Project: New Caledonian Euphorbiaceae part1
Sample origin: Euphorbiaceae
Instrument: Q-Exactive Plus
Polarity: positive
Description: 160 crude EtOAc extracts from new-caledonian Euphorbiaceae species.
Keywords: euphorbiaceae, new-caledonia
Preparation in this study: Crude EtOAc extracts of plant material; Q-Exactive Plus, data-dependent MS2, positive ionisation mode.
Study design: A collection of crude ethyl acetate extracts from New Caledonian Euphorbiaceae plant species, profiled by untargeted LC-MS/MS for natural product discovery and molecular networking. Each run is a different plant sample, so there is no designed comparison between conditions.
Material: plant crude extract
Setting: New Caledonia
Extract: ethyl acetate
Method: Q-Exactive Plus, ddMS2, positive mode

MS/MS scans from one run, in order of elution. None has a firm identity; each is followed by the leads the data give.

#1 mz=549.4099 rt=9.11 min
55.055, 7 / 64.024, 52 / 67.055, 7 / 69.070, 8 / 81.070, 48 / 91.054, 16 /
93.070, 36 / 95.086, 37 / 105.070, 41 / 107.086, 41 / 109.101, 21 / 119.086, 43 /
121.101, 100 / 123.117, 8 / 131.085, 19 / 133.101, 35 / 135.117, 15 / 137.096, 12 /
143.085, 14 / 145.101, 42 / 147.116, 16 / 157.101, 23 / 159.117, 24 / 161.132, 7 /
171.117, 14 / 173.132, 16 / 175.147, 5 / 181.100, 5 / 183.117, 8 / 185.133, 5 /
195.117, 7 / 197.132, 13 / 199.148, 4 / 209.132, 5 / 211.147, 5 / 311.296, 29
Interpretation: By mass alone: 173.132 C13H17+, 171.117 C13H15+, 157.101 C12H13+, 143.085 C11H11+, 131.085 C10H11+, 119.086 C9H11+, 109.101 C8H13+, 107.086 C8H11+, 105.070 C8H9+, 95.086 C7H11+, 93.070 C7H9+, 91.054 C7H7+, 81.070 C6H9+, 69.070 C5H9+, 67.055 C5H7+, 55.055 C4H7+. Often a marker: 91.054 (benzyl or tropylium); isomers are possible. No formula scored well. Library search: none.

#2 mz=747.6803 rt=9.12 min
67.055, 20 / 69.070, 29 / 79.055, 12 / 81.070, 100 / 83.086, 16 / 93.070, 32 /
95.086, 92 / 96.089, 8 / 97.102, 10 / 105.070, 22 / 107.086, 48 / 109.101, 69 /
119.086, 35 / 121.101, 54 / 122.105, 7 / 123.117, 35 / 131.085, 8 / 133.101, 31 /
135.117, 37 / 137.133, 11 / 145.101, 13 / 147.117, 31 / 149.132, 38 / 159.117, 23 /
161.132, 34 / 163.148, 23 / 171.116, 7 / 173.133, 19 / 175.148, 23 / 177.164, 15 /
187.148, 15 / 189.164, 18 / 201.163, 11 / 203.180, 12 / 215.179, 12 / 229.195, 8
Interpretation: By mass alone: 173.133 C13H17+, 171.116 C13H15+, 163.148 C12H19+, 137.133 C10H17+, 131.085 C10H11+, 119.086 C9H11+, 109.101 C8H13+, 107.086 C8H11+, 105.070 C8H9+, 97.102 C7H13+, 95.086 C7H11+, 93.070 C7H9+, 83.086 C6H11+, 81.070 C6H9+, 79.055 C6H7+, 69.070 C5H9+, 67.055 C5H7+. No formula scored well. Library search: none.

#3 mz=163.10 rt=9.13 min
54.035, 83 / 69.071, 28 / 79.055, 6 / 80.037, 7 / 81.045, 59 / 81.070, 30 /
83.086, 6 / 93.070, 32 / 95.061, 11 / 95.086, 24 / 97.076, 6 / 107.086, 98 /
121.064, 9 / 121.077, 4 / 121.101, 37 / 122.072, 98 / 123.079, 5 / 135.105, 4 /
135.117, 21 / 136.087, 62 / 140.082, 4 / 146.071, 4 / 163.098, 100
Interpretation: By mass alone: 107.086 C8H11+, 95.086 C7H11+, 95.061 C5H7N2+, 93.070 C7H9+, 83.086 C6H11+, 81.045 C4H5N2+, 69.071 C5H9+, 54.035 C3H4N+. No formula scored well. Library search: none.
